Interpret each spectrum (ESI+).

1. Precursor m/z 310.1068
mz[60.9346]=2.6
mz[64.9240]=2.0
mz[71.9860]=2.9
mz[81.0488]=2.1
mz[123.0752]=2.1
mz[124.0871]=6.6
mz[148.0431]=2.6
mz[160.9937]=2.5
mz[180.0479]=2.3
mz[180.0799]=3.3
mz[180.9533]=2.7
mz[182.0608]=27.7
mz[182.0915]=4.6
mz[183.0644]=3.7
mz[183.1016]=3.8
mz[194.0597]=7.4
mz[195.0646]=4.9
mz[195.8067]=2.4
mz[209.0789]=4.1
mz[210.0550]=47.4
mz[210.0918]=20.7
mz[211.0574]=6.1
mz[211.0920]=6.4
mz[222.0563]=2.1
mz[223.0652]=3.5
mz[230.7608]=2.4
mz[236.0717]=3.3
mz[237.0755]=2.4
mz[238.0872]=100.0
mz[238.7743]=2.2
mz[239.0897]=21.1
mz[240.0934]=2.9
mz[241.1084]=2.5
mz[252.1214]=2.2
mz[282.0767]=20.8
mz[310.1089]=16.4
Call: Best ion formula, uncertain: C18H16NO4+. Confidence 0.58. Retention 3.2 min.
Peaks: 182.0608 = C12H8NO+ | 194.0597 = C13H8NO+ | 195.0646 = C10H11O4+ | 210.0550 = C13H8NO2+ | 210.0918 = C14H12NO+ | 238.0872 = C15H12NO2+ loss of C3H4O2 | 282.0767 = C16H12NO4+ loss of C2H4 | 310.1089 = C18H16NO4+ precursor

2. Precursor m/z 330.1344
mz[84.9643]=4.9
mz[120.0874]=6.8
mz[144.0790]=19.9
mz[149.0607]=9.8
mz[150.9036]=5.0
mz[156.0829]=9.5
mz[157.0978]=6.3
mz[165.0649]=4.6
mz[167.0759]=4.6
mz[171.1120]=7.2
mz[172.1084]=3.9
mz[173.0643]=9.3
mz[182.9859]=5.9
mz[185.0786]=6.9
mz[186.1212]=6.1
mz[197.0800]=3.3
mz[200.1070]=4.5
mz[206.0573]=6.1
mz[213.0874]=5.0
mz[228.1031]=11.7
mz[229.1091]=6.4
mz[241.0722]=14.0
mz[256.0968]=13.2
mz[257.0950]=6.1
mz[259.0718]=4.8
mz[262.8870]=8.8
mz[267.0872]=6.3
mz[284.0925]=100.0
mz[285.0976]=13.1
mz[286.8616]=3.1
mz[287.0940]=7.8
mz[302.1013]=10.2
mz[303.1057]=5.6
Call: Best ion formula, uncertain: C18H20NO5+. Confidence 0.57. Retention 4.8 min.
Peaks: 144.0790 = C10H10N+ | 185.0786 = C9H13O4+ | 200.1070 = C13H14NO+ | 228.1031 = C14H14NO2+ | 256.0968 = C15H14NO3+ loss of C3H6O2 | 284.0925 = C16H14NO4+ loss of C2H6O | 302.1013 = C16H16NO5+ loss of C2H4

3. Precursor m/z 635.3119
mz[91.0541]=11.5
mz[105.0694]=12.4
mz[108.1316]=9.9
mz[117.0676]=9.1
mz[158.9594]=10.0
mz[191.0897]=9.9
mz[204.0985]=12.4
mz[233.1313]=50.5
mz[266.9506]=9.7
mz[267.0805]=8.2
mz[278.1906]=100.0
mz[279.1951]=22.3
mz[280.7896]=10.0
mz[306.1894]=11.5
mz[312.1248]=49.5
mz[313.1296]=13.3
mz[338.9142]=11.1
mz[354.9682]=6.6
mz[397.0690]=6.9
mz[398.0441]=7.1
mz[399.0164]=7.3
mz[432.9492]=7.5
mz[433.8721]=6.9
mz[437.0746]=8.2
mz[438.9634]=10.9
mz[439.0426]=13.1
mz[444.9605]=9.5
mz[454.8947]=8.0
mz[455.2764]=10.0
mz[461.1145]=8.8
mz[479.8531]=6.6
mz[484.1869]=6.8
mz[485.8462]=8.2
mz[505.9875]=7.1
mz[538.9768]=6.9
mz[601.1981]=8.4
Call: Small ions: 105.0694 C8H9+, 91.0541 C7H7+. Retention 4.9 min.

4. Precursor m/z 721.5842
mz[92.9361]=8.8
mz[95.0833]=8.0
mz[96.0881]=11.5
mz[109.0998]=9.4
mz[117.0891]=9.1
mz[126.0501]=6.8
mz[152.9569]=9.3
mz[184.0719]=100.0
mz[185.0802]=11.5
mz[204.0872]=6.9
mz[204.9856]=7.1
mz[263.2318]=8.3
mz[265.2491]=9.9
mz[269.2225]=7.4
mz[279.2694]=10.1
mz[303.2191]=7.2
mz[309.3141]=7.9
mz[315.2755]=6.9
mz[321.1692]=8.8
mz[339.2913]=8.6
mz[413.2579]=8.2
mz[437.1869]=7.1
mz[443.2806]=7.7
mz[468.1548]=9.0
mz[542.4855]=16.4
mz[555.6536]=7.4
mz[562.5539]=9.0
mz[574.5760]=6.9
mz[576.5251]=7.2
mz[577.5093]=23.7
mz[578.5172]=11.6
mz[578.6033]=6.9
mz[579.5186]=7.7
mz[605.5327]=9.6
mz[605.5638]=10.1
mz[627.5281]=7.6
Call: A weak lead: PC O-31:1, C39H78NO7P, [M+NH4]+. Confidence 0.57. Retention 8.1 min.
Peaks: 109.0998 = C8H13+ | 152.9569 = C2H2O6P+ | 185.0802 = C9H13O4+ | 263.2318 = C13H31N2O3+ | 269.2225 = C15H29N2O2+ | 279.2694 = C19H35O+ | 309.3141 = C21H41O+ | 562.5539 = C37H72NO2+ | 579.5186 = C32H72N2O4P+

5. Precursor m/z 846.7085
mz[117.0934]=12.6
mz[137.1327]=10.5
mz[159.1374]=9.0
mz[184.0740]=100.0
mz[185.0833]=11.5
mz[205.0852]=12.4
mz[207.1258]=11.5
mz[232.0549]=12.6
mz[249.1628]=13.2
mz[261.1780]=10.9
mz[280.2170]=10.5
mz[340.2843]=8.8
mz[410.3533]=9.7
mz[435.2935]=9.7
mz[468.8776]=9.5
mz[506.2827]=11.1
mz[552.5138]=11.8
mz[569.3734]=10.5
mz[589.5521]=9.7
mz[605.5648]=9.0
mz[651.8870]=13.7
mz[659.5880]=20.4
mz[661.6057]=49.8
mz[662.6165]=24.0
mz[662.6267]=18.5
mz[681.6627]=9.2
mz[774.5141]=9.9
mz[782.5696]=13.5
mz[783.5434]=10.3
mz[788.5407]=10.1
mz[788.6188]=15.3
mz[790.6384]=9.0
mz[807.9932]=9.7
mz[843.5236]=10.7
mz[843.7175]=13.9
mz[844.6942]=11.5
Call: A weak lead: PC O-40:2, C48H94NO7P, [M+NH4]+. The selected precursor is its M+1 isotope peak. Confidence 0.69. Retention 9.0 min.

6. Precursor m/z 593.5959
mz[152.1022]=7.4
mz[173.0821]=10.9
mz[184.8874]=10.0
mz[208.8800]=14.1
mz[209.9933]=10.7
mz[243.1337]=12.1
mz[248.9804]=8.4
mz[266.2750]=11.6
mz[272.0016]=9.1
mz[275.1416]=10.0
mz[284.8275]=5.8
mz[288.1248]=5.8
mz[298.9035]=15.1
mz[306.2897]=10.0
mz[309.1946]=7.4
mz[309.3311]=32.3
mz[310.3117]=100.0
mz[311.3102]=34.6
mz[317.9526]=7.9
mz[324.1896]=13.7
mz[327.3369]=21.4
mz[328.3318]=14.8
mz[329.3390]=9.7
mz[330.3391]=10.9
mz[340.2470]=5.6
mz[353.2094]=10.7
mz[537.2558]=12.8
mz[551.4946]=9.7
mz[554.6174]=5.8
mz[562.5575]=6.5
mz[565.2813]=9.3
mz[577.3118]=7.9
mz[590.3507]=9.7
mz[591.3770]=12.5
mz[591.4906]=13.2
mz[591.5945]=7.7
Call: Likely formula C38H76N2O2 ([M+H]+, ion C38H77N2O2+). Retention 9.6 min.

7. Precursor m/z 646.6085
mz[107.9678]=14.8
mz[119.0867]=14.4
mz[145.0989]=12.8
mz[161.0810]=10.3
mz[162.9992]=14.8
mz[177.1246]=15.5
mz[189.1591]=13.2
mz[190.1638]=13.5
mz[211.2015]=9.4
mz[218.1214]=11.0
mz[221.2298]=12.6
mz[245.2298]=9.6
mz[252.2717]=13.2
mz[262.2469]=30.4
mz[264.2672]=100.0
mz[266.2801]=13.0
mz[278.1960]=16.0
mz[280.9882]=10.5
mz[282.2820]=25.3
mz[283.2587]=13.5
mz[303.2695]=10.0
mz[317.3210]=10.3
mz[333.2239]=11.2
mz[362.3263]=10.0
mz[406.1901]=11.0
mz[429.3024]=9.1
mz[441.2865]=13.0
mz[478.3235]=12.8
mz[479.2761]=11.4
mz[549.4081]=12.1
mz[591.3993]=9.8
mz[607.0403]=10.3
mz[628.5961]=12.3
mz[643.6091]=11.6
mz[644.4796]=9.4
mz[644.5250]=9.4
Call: Likely formula C42H79NO3 ([M+H]+, ion C42H80NO3+). Much of the strong signal is not assigned to this ion. Retention 11.2 min.

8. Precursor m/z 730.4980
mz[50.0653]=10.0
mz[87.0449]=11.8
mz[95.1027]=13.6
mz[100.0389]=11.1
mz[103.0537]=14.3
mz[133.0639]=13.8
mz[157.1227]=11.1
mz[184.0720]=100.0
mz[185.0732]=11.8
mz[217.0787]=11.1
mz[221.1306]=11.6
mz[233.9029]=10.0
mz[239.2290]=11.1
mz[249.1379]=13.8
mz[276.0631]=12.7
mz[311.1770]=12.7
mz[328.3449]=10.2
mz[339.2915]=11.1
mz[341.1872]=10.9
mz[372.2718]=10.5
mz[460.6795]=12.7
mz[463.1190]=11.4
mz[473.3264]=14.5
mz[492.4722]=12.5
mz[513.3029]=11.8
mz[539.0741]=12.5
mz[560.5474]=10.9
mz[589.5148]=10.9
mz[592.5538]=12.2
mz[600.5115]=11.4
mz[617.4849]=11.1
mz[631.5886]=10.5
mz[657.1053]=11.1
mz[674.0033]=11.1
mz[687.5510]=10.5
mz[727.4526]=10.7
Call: Small ions: 157.1227 C9H17O2+, 103.0537 C8H7+, 100.0389 C4H6NO2+, 87.0449 C4H7O2+. Formula candidates: C39H73NO9P+ (73% of fragment height). Retention 11.3 min.

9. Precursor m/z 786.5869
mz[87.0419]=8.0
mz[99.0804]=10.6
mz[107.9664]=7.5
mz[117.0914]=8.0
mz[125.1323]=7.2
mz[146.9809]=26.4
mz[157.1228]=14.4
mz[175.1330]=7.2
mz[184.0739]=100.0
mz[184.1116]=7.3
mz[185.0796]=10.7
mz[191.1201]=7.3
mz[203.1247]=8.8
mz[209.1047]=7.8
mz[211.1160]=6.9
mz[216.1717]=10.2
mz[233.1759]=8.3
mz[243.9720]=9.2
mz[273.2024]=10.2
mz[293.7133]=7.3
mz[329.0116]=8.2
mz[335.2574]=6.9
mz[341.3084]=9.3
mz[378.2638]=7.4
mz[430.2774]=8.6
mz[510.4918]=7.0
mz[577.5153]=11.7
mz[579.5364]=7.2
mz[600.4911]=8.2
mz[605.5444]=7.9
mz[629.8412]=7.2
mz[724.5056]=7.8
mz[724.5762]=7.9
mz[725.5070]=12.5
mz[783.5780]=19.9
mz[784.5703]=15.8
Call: Small ions: 157.1228 C9H17O2+, 125.1323 C9H17+, 117.0914 C6H13O2+. Retention 11.3 min.

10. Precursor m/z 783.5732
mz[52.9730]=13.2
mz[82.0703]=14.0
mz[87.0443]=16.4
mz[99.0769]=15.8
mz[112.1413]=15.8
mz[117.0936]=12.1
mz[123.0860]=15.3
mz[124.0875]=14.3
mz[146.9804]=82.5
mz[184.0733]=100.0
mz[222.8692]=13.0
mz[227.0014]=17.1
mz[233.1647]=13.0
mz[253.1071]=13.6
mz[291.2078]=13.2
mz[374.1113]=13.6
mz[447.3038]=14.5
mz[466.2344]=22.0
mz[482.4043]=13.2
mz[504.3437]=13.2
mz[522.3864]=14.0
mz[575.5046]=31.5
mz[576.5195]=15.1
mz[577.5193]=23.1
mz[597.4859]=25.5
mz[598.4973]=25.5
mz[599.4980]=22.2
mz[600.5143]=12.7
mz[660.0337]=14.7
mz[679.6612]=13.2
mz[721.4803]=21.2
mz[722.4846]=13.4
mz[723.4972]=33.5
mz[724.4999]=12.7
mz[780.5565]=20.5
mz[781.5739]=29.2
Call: Small ions: 87.0443 C4H7O2+. Retention 11.6 min.

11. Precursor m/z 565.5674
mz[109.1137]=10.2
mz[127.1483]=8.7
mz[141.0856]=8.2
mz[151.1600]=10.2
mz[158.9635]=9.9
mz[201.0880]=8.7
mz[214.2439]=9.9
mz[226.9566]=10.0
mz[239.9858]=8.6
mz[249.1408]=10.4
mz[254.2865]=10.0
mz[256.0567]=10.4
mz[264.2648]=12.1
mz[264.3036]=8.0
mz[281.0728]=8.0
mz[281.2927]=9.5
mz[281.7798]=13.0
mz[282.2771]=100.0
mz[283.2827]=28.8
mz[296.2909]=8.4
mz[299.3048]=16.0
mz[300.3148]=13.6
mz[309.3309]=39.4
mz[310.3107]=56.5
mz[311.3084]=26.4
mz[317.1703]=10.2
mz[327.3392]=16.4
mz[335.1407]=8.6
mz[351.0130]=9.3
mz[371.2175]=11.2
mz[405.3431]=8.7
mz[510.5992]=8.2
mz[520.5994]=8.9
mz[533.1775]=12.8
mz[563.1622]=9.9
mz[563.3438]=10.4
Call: Best ion formula, uncertain: C36H73N2O2+. Retention 12.8 min.

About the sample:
Mass spectrometer: maXis
Study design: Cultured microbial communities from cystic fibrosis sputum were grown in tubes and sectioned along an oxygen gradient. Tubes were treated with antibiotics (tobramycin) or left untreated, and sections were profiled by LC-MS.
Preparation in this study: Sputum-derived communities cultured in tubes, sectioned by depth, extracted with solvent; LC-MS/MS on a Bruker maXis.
Run details: run type: standard
Data set: 3D WinCF Tubes
Keywords: cystic fibrosis
